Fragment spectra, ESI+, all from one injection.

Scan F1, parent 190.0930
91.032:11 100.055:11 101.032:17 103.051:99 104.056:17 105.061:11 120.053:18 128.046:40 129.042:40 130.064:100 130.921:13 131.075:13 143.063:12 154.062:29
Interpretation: Unassigned. It comes off at 615 s.

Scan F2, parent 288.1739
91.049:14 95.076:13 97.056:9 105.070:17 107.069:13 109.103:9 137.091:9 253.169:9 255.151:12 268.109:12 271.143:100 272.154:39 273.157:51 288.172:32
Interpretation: Low-mass fragments fit 109.103 C8H13+, 107.069 C4H11O3+. It comes off at 555 s.

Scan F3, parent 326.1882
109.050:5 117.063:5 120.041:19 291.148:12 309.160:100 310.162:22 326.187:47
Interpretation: Tentative composition C19H24N3O2+. (p = 0.67). It comes off at 655 s.
Peak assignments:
  291.148 C19H19N2O+
  309.160 C19H21N2O2+
  326.187 C19H24N3O2+ precursor

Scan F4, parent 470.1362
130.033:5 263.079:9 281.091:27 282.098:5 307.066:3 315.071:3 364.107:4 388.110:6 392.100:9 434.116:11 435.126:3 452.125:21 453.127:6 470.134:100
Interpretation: Precursor loses H2O to 452.125, 2 H2O to 434.116. Formula candidates: C26H20N3O6+ 0.44. It comes off at 651 s.

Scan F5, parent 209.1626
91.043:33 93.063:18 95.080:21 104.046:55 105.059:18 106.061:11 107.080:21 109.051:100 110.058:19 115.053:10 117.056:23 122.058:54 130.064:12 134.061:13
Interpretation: Formula candidates: C7H21N4O3+ 0.17. It comes off at 559 s.

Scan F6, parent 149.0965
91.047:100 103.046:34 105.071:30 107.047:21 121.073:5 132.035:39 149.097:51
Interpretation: Tentative composition C10H13O+. Some main peaks are unassigned, so the spectrum may be mixed. It comes off at 586 s.

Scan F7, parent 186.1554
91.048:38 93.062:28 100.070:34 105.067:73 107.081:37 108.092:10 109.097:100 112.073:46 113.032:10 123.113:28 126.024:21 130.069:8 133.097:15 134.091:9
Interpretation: No confident match or formula. It comes off at 567 s.

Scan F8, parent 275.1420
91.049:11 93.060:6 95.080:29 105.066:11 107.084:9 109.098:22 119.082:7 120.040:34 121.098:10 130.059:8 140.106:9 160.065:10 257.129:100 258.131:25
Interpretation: Precursor loses H2O to 257.129, C6H12O6 to 95.080. It comes off at 595 s.

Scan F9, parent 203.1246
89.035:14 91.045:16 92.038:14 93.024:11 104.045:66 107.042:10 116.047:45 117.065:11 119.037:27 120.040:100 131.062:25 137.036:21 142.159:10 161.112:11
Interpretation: Precursor loses C2H2O to 161.112. It comes off at 639 s.

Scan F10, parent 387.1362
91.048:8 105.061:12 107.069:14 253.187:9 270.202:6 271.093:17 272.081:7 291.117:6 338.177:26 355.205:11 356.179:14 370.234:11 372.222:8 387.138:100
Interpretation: Low-mass fragments fit 107.069 C4H11O3+. It comes off at 628 s.

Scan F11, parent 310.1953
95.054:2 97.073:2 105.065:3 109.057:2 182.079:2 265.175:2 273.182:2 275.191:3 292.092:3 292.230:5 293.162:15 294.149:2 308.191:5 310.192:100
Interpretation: Precursor loses CH3NO to 265.175. Low-mass fragments fit 105.065 C3H9N2O2+. It comes off at 558 s.

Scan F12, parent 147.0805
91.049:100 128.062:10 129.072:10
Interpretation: Tentative composition C10H11O+. Some main peaks are unassigned, so the spectrum may be mixed. It comes off at 658 s.

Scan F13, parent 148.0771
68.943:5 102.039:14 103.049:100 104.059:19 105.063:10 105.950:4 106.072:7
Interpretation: Composition C9H10NO+; not identified further. This scan alone may not settle the call. Some main peaks are unassigned, so the spectrum may be mixed. It comes off at 577 s.

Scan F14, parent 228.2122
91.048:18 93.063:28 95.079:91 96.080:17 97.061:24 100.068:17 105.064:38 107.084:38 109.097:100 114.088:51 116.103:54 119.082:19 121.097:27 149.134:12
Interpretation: No annotation. It comes off at 578 s.

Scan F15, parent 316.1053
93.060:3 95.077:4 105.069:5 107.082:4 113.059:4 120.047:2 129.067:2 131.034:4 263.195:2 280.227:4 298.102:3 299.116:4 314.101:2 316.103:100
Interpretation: Not annotated. It comes off at 610 s.

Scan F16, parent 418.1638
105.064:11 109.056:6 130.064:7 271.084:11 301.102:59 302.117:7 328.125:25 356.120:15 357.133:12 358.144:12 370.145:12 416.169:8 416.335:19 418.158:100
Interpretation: Precursor loses C2H4O2 to 358.144. Low-mass fragments fit 105.064 C3H9N2O2+. It comes off at 578 s.

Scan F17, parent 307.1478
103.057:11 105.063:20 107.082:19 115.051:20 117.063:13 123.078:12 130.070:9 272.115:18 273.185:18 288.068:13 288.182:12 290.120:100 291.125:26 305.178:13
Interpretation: Precursor loses NH3 to 290.120. Formula candidates: C16H20FN2O3+ 0.10. It comes off at 605 s.

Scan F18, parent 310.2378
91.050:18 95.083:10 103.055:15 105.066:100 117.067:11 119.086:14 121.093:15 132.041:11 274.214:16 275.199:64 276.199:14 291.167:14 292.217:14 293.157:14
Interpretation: Precursor loses H2O + NH3 to 275.199, 2 H2O to 274.214. It comes off at 631 s.

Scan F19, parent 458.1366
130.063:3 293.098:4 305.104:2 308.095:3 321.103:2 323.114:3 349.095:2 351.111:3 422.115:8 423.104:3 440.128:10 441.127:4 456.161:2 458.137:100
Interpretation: Precursor loses H2O to 440.128, 2 H2O to 422.115. It comes off at 557 s.

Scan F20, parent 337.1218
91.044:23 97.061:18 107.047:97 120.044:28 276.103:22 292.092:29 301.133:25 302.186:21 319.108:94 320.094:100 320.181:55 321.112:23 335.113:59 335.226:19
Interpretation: Precursor loses NH3 to 320.094, H2O to 319.108. Formula candidates: C16H21N2O4S+ 0.59; C14H22N2NaO4S+ 0.16. Top candidate: [M+H]+ of C16H20N2O4S. Assuming C16H21N2O4S+: assigned ions: 320.094 C16H18NO4S+, 319.108 C16H19N2O3S+, 276.103 C15H18NO2S+, 120.044 C7H6NO+, 107.047 C7H7O+. It comes off at 645 s.

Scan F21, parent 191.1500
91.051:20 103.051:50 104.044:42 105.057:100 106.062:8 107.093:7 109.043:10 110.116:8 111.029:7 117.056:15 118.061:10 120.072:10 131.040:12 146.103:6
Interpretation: Formula candidates: C7H19N4O2+ 0.27. It comes off at 560 s.

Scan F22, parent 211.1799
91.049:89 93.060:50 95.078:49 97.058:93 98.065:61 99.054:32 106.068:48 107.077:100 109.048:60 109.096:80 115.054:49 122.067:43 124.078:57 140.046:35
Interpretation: Low-mass fragments fit 124.078 C7H10NO+. It comes off at 592 s.

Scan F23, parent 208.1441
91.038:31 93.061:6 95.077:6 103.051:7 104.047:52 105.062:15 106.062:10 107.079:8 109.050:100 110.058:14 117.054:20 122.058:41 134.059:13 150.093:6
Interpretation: Unknown. It comes off at 562 s.

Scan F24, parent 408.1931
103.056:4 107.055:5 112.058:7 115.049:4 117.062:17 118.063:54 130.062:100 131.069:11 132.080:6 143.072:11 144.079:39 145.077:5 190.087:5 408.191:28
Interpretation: Unassigned. It comes off at 658 s.

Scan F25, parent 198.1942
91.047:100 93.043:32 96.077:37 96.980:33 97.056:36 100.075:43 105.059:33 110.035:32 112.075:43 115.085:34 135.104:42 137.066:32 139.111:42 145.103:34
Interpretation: No confident match or formula. It comes off at 566 s.

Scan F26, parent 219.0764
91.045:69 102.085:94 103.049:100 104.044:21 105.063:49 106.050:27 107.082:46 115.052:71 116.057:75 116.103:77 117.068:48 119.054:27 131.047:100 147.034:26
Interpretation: Low-mass fragments fit 103.049 C3H7N2O2+. It comes off at 596 s.

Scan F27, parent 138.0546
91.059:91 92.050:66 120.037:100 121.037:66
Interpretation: Tentative composition C7H8NO2+. Some main peaks are unassigned, so the spectrum may be mixed. It comes off at 569 s.

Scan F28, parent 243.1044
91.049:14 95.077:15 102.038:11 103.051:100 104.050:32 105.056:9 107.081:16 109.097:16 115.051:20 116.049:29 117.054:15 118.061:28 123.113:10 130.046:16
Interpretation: Low-mass fragments fit 117.054 C5H9O3+. It comes off at 589 s.

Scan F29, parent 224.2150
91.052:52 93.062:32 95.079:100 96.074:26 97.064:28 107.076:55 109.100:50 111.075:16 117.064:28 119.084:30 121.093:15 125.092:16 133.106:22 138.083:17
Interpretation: Not annotated. It comes off at 572 s.

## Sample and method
Listed for the study as a whole: Salinispora, Pseudomonas stutzeri, Pseudomonas plecoglossicida, Bacillus velezensis
Acquired on: micrOTOF-Q II
Preparation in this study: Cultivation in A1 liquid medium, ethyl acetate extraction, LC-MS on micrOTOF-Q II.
Sample metadata: material: culture extract; extract: ethyl acetate; medium: A1 liquid medium
Data set: Dataset Creation from GNPS Molcular Networking - LOTE03
